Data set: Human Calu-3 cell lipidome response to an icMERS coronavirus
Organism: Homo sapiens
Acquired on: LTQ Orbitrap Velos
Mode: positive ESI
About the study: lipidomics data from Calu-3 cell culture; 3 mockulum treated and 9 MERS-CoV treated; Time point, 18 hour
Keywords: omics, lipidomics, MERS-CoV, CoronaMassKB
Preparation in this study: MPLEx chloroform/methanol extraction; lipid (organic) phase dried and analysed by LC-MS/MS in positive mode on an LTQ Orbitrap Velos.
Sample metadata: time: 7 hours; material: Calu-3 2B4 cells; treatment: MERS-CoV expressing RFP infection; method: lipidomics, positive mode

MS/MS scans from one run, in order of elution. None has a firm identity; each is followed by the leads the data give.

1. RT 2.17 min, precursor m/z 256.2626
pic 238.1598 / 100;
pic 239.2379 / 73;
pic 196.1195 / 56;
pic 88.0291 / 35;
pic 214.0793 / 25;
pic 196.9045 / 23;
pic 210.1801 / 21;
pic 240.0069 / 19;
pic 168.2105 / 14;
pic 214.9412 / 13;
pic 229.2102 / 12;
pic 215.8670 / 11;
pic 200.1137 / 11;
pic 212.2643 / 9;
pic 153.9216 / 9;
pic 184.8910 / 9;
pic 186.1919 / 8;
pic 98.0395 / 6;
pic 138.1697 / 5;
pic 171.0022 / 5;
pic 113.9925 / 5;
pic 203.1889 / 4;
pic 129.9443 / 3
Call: Ion formula probably C16H34NO+. A better scan would help confirm this. Much of the strong signal is not assigned to this ion.

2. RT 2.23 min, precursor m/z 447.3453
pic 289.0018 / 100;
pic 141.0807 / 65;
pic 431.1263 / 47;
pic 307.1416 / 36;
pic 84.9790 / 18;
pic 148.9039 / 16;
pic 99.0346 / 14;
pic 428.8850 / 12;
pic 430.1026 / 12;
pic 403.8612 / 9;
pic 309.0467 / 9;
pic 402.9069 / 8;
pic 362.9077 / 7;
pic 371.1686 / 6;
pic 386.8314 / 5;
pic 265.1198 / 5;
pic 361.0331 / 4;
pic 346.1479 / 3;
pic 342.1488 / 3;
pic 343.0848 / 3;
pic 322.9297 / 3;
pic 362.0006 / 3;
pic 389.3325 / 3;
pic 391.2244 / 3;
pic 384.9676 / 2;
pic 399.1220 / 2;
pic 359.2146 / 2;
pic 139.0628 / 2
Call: Ion formula probably C28H47O4+. A better scan would help confirm this. Much of the strong signal is not assigned to this ion.

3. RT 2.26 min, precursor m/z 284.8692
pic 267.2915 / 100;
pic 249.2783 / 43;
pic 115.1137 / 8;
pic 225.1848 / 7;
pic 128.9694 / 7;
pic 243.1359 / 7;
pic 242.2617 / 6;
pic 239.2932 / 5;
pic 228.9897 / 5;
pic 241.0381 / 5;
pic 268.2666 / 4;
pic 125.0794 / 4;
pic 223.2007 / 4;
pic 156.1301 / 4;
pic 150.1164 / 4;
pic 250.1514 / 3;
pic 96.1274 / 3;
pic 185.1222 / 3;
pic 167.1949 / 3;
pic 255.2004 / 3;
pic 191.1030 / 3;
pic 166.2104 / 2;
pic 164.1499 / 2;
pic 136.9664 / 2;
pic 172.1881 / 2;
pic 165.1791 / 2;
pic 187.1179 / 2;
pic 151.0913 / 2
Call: Reads as inorganic or metal-containing ion. A better scan would help confirm this. Confidence 0.78.

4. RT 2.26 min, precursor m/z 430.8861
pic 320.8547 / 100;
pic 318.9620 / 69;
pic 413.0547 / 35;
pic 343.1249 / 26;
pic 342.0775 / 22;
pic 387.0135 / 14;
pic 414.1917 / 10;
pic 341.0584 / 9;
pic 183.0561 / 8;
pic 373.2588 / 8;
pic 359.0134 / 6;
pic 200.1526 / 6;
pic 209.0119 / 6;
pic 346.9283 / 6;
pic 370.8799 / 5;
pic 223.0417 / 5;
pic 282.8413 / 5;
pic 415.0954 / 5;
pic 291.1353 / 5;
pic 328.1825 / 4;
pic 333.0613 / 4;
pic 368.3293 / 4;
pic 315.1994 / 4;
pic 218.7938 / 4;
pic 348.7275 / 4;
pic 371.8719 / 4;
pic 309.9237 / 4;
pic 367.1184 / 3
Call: Reads as inorganic or metal-containing ion. A better scan would help confirm this. Confidence 0.67.

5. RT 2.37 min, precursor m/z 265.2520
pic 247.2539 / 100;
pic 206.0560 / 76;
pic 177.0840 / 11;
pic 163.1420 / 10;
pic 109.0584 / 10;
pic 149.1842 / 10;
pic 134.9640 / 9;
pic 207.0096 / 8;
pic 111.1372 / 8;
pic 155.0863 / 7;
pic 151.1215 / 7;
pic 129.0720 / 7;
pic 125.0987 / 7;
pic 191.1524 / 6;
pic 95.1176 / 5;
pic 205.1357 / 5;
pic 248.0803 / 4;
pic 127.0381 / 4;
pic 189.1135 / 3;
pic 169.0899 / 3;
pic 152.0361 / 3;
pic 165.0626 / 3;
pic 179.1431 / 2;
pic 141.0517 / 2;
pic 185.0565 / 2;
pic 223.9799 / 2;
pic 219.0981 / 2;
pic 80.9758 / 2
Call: Ion formula probably C18H33O+. A better scan would help confirm this. Much of the strong signal is not assigned to this ion.

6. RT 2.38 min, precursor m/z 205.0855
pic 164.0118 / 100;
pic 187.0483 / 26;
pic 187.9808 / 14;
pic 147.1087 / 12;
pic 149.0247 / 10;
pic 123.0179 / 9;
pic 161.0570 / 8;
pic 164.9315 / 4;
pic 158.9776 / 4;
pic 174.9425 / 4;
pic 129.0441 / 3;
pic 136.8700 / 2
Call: Reads as inorganic or metal-containing ion. A better scan would help confirm this. Confidence 0.77.

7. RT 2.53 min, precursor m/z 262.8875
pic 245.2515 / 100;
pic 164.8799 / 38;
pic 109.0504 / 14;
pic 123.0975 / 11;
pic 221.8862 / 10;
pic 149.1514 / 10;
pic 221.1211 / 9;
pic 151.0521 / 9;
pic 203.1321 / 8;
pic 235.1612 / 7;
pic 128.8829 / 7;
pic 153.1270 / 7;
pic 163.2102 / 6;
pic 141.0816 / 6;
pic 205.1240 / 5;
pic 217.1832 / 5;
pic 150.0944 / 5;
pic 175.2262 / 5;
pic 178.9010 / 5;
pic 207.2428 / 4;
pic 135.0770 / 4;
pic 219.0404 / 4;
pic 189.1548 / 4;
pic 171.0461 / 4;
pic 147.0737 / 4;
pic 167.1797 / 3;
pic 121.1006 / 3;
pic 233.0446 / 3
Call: Reads as inorganic or metal-containing ion. A better scan would help confirm this. Confidence 0.78.

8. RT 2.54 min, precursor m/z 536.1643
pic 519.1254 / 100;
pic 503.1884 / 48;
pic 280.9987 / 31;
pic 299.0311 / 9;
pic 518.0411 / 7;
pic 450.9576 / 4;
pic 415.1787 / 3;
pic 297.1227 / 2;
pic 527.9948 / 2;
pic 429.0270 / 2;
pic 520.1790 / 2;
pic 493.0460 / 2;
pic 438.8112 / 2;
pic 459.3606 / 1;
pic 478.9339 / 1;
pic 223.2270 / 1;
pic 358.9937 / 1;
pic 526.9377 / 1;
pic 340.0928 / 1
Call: Reads as siloxane background ion. A better scan would help confirm this. Confidence 0.87.

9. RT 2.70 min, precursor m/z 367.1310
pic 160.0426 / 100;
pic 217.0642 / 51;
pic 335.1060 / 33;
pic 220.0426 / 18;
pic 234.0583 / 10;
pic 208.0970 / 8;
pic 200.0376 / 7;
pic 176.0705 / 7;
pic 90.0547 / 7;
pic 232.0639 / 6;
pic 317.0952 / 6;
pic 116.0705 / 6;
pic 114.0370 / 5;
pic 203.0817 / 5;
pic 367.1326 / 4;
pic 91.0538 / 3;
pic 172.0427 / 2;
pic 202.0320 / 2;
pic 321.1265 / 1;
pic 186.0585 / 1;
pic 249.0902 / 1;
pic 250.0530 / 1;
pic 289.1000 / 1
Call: [M+H]+ of C17H22N2O5S, probably COC(=O)C(NC(=O)Cc1ccccc1)C1NC(C(=O)O)C(C)(C)S1. Class: Carboxylic acids and derivatives. Confidence 0.72.
Fragment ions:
- 367.1326 C17H23N2O5S+ (precursor)
- 335.1060 C16H19N2O4S+ (loss of CH4O)
- 317.0952 C16H17N2O3S+ (loss of CH6O2)
- 234.0583 C12H12NO2S+
- 232.0639 C9H14NO4S+ from *C(C(=O)OC)C1NC(C(=O)O)C(C)(C)S1
- 220.0426 C11H10NO2S+
- 208.0970 C11H14NO3+ from *C(NC(=O)Cc1ccccc1)C(=O)OC
- 203.0817 C11H11N2O2+
- 200.0376 C8H10NO3S+
- 176.0705 C10H10NO2+
- 160.0426 C6H10NO2S+ from *C1NC(C(=O)O)C(C)(C)S1
- 116.0705 C5H10NO2+
- 114.0370 C5H8NS+
- 90.0547 C3H8NO2+
Ranked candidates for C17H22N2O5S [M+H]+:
- COC(=O)C(NC(=O)Cc1ccccc1)C1NC(C(=O)O)C(C)(C)S1, p=0.72
- not listed, p=0.28

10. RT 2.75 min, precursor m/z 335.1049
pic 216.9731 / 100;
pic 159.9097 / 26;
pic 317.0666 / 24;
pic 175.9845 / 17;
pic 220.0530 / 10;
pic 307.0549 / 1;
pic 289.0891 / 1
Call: Ion formula probably C16H19N2O4S+. A better scan would help confirm this. Much of the strong signal is not assigned to this ion.

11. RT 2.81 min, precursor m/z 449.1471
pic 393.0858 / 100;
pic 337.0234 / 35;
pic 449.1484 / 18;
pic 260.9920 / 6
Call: Ion formula probably C19H31O8P2+. A better scan would help confirm this. Confidence 0.71.
Fragment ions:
- 449.1484 C19H31O8P2+ (precursor)
- 393.0858 C15H23O8P2+ (loss of C4H8)
- 337.0234 C11H15O8P2+
- 260.9920 C5H11O8P2+
Ranked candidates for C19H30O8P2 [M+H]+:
- CC(C)(C)c1ccc(OP2(=O)OCC3(COP(=O)(O)OC3)CO2)c(C(C)(C)C)c1, p=0.32
- not listed, p=0.68

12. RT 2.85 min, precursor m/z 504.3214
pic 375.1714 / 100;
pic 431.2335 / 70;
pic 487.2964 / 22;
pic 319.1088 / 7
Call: Ion formula probably C29H47NO4P+. Confidence 0.59.
Fragment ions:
- 487.2964 C29H44O4P+ (loss of NH3)
- 431.2335 C25H36O4P+ (loss of C4H11N)
- 375.1714 C21H28O4P+
- 319.1088 C17H20O4P+
Ranked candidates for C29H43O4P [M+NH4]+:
- CC(C)(C)c1cc2c(c(C(C)(C)C)c1)OP(=O)(O)Oc1c(cc(C(C)(C)C)cc1C(C)(C)C)C2, p=0.47
- not listed, p=0.53

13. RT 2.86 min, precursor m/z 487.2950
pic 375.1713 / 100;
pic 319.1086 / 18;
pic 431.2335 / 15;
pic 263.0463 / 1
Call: Tentatively CC(C)(C)c1cc2c(c(C(C)(C)C)c1)OP(=O)(O)Oc1c(cc(C(C)(C)C)cc1C(C)(C)C)C2 (C29H43O4P, [M+H]+). Class: Organic phosphoric acids and derivatives. Confidence 0.54.
Fragment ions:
- 431.2335 C25H36O4P+ (loss of C4H8)
- 375.1713 C21H28O4P+
- 319.1086 C17H20O4P+
Ranked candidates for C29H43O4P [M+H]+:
- CC(C)(C)c1cc2c(c(C(C)(C)C)c1)OP(=O)(O)Oc1c(cc(C(C)(C)C)cc1C(C)(C)C)C2, p=0.54
- CC(C)(C)c1ccc2c(C(C)(C)C)c1Cc1c(C(C)(C)C)ccc(c1C(C)(C)C)OP(=O)(O)O2, p=0.04
- COP1(=O)Oc2c(cc(C(C)(C)C)cc2C(C)(C)C)-c2cc(C(C)(C)C)cc(C(C)(C)C)c2O1, p=0.04
- CC(C)(C)c1cc2c(c(C(C)(C)C)c1)Cc1c(cc(C(C)(C)C)cc1C(C)(C)C)OP(=O)(O)O2, p=0.04
- not listed, p=0.34

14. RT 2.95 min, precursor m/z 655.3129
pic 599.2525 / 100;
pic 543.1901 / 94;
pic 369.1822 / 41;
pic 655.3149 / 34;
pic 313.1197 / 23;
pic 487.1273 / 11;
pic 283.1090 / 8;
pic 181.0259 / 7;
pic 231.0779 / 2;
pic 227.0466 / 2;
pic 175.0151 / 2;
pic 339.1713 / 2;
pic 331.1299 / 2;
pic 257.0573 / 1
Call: Mass differences fit C4H8 to 599.2525. Tentative formulas, best first: C40H44N2NaO5+ 0.20.

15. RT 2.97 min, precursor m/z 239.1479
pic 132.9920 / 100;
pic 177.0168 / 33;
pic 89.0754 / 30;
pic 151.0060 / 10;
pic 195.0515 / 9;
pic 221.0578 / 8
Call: Composition C10H23O6+; not identified further. A better scan would help confirm this. Much of the strong signal is not assigned to this ion.

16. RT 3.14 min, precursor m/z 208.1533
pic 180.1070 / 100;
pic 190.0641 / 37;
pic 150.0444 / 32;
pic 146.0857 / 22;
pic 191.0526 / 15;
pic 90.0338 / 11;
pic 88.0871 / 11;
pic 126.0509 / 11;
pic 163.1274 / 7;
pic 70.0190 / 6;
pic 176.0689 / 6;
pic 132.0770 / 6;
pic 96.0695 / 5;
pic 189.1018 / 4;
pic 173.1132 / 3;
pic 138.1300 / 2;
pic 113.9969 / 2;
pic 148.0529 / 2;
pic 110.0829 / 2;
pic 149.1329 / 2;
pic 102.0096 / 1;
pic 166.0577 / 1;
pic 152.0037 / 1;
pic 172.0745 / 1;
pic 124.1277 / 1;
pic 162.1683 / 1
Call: Ion formula probably C9H22NO4+. A better scan would help confirm this. Much of the strong signal is not assigned to this ion.

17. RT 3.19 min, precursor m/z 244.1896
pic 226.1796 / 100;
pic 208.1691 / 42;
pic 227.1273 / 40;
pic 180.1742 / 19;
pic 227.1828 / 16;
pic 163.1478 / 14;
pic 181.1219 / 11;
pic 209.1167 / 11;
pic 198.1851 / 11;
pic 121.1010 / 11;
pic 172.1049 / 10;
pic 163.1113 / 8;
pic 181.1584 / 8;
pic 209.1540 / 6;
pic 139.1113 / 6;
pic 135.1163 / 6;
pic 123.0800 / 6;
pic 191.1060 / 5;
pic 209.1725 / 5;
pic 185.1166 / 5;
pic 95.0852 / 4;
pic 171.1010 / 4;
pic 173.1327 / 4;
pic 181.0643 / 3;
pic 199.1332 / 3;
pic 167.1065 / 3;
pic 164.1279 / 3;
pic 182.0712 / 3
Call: Likely formula C13H25NO3 ([M+H]+, ion C13H26NO3+). Confidence 0.82.
Fragment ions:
- 226.1796 C13H24NO2+ (loss of H2O)
- 209.1540 C13H21O2+ (loss of H2O + NH3)
- 208.1691 C13H22NO+ (loss of 2 H2O)
- 198.1851 C12H24NO+ (loss of CH2O2)
- 185.1166 C10H17O3+ (loss of C3H9N)
- 181.1584 C12H21O+ (loss of CH5NO2)
- 181.1219 C11H17O2+ (loss of C2H9NO)
- 180.1742 C12H22N+ (loss of CH2O2 + H2O)
- 173.1327 C13H17+ (loss of H9NO3)
- 171.1010 C9H15O3+ (loss of C4H11N)
- 163.1478 C12H19+ (loss of CH7NO3)
- 163.1113 C11H15O+ (loss of C2H11NO2)
- 139.1113 C9H15O+
- 135.1163 C10H15+
- 123.0800 C8H11O+
- 121.1010 C9H13+
- 95.0852 C7H11+

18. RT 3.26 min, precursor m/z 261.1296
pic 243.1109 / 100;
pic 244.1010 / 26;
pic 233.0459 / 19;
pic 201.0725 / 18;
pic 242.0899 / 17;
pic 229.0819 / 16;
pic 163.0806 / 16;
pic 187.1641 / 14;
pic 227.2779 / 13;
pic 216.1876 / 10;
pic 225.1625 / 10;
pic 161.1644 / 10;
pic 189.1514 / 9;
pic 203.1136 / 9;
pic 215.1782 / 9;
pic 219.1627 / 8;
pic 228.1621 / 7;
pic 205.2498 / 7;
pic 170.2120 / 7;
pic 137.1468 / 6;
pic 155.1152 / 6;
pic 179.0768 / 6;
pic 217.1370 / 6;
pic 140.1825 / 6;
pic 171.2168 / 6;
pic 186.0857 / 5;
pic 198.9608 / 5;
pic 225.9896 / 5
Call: Ion formula probably C10H22NaO6+. This ion alone may not settle the call. Much of the strong signal is not assigned to this ion.

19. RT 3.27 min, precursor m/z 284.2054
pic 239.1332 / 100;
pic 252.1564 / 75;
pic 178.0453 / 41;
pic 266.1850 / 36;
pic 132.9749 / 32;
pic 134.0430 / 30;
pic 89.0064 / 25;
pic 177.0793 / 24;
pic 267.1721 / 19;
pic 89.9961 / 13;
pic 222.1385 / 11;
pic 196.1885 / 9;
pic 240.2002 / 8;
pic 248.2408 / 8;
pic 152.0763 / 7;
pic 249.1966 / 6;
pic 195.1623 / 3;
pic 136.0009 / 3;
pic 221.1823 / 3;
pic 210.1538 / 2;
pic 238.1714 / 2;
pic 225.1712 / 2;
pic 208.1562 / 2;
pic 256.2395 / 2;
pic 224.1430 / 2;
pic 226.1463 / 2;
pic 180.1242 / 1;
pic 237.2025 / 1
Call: Ion formula probably C12H30NO6+. A better scan would help confirm this. Much of the strong signal is not assigned to this ion.
